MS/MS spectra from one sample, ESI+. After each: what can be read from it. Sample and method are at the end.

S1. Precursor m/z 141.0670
  (68.050) 4.3 C4H6N+ loss of C2H3NO2
  (81.047) 100.0 C4H5N2+ (*Cc1c[nH]cn1)
  (82.053) 5.4
  (93.047) 6.2 C5H5N2+ loss of CH4O2
  (95.062) 56.2 C5H7N2+ loss of CH2O2
  (121.041) 3.4
  (123.057) 14.1 C6H7N2O+ loss of H2O
Best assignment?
[M+H]+ of C6H8N2O2, probably imidazole propionate, O=C(O)CCc1c[nH]cn1. Likely class: Azoles. (p = 0.71). RT = 16 s.
Possible structures for C6H8N2O2 [M+H]+ (probability): imidazole propionate, O=C(O)CCc1c[nH]cn1, p=71%; other, p=29%

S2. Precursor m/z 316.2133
  (85.066) 7.5 C5H9O+
  (99.045) 12.4 C5H7O2+
  (102.094) 20.5
  (103.099) 4.9
  (105.035) 45.0 C7H5O+
  (106.035) 5.7
  (115.040) 22.8 C5H7O3+
  (123.117) 8.7 C9H15+ loss of C7H15NO5
  (149.061) 95.4 C9H9O2+ loss of C7H21NO3
  (159.066) 64.5 C7H11O4+ loss of C9H19NO
  (160.065) 6.2
  (176.094) 17.4 C7H14NO4+ loss of C9H16O
  (216.124) 100.0 C10H18NO4+ loss of C6H12O
  (217.125) 9.4
  (316.213) 20.1 C16H30NO5+ precursor
Best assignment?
[M+H]+ of C16H29NO5; a weak lead is COC(=O)CCC(=O)OCCN1C(C)(C)CC(O)CC1(C)C or something close to it. (p = 0.52). RT = 107 s.
Possible structures for C16H29NO5 [M+H]+ (probability): COC(=O)CCC(=O)OCCN1C(C)(C)CC(O)CC1(C)C, p=41%; C=C(CC(=O)OC)OOCCN1C(C)(C)CC(O)CC1(C)C, p=7%; COC(=O)CCC(=O)OCCN1C(C)(C)CCC(O)C1(C)C, p=5%; other, p=47%

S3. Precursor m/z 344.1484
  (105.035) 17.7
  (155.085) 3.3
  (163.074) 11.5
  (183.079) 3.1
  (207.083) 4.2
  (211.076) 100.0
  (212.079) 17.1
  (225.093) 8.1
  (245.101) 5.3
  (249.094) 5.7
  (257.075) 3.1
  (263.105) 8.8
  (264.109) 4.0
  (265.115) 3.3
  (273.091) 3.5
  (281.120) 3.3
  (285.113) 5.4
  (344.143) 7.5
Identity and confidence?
Likely calcium adduct ion: CaC13H26N3O5+. (p = 0.51). RT = 111 s

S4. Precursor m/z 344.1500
  (105.036) 11.9
  (199.079) 3.0
  (211.077) 100.0 C14H11O2+ loss of C5H11NO3
  (212.080) 12.8
  (225.092) 11.8 C15H13O2+ loss of C4H9NO3
  (226.097) 3.7
  (231.081) 3.8
  (241.086) 5.2 C15H13O3+ loss of C4H9NO2
  (245.096) 6.6 C18H13O+ loss of CH9NO4
  (249.087) 4.5
  (263.107) 10.3 C18H15O2+ loss of CH7NO3
  (267.104) 3.5
  (273.093) 3.5
  (285.113) 12.2 C17H17O4+ loss of C2H5NO
  (344.150) 12.1 C19H22NO5+ precursor
Annotation?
Ion formula probably C19H22NO5+. (p = 0.84). RT = 111 s

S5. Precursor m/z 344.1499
  (183.083) 5.3
  (211.076) 100.0 C14H11O2+ loss of C5H11NO3
  (212.079) 15.4
  (225.091) 10.0 C15H13O2+ loss of C4H9NO3
  (245.099) 6.4 C18H13O+ loss of CH9NO4
  (248.084) 3.0
  (249.092) 5.5 C17H13O2+ loss of C2H9NO3
  (263.107) 11.7 C18H15O2+ loss of CH7NO3
  (273.093) 4.9 C19H13O2+ loss of H9NO3
  (285.113) 10.0 C17H17O4+ loss of C2H5NO
  (286.115) 3.3
  (291.101) 3.6
  (344.150) 12.9 C19H22NO5+ precursor
Which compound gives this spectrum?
Ion formula probably C19H22NO5+. (p = 0.84). RT = 113 s

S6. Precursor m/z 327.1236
  (155.084) 9.7 C12H11+ loss of C7H8O5
  (165.071) 7.7 C13H9+ loss of C6H10O5
  (179.085) 8.5 C14H11+ loss of C5H8O5
  (183.081) 11.1 C13H11O+ loss of C6H8O4
  (193.066) 7.0 C14H9O+ loss of C5H10O4
  (197.097) 9.9 C14H13O+ loss of C5H6O4
  (199.080) 8.1
  (210.071) 8.5
  (211.076) 100.0 C14H11O2+ loss of C5H8O3
  (212.081) 16.0
  (219.080) 9.3 C16H11O+ loss of C3H8O4
  (223.076) 8.7 C15H11O2+ loss of C4H8O3
  (225.091) 58.0 C15H13O2+ loss of C4H6O3
  (226.095) 11.4
  (241.086) 19.2 C15H13O3+ loss of C4H6O2
  (249.091) 12.2 C17H13O2+ loss of C2H6O3
  (255.084) 7.1 C19H11O+ loss of H8O4
  (263.108) 6.8 C18H15O2+ loss of CH2O2 + H2O
What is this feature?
Likely formula C19H18O5 ([M+H]+, ion C19H19O5+). (p = 0.83). RT = 189 s.
Possible structures for C19H18O5 [M+H]+ (probability): O=C1CCc2ccc(O)c(c2)-c2cc(ccc2O)CCC(=O)C1O, p=11%; other, p=89%

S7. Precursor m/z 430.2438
  (81.072) 3.8
  (99.045) 11.0 C5H7O2+
  (102.092) 6.8 C5H12NO+
  (115.041) 18.7 C5H7O3+ (*C(=O)CCC(=O)OC)
  (123.119) 16.2 C9H15+
  (159.067) 35.5 C7H11O4+ (*CCOC(=O)CCC(=O)OC)
  (176.092) 4.7 C7H14NO4+
  (211.074) 4.9 C14H11O2+
  (216.124) 100.0 C10H18NO4+
  (217.127) 16.2
  (242.140) 6.0 C12H20NO4+ loss of C9H16O4
  (267.154) 5.4
  (301.097) 5.7
  (430.244) 16.9 C21H36NO8+ precursor
Which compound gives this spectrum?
[M+H]+ of C21H35NO8, probably COC(=O)CCC(=O)OCCN1C(C)(C)CC(OC(=O)CCC(=O)OC)CC1(C)C. Likely class: Carboxylic acids and derivatives. (p = 0.78). RT = 207 s.
Possible structures for C21H35NO8 [M+H]+ (probability): COC(=O)CCC(=O)OCCN1C(C)(C)CC(OC(=O)CCC(=O)OC)CC1(C)C, p=78%; other, p=22%

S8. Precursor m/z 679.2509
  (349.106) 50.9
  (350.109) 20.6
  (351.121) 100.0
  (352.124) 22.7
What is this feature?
Likely formula C19H20O5 ([2M+Na]+, ion C38H40NaO10+). Another ion of the same compound would help confirm this. (p = 0.88). RT = 211 s

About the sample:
Sample origin: Homo sapiens
Instrument: maXis
Preparation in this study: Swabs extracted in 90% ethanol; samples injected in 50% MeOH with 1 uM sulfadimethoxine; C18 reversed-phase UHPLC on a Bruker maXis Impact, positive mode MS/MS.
Treatment: before probiotic supplement
Clinical group: pregnant
Method: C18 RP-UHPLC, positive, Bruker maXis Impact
Material: rectal swab
Project: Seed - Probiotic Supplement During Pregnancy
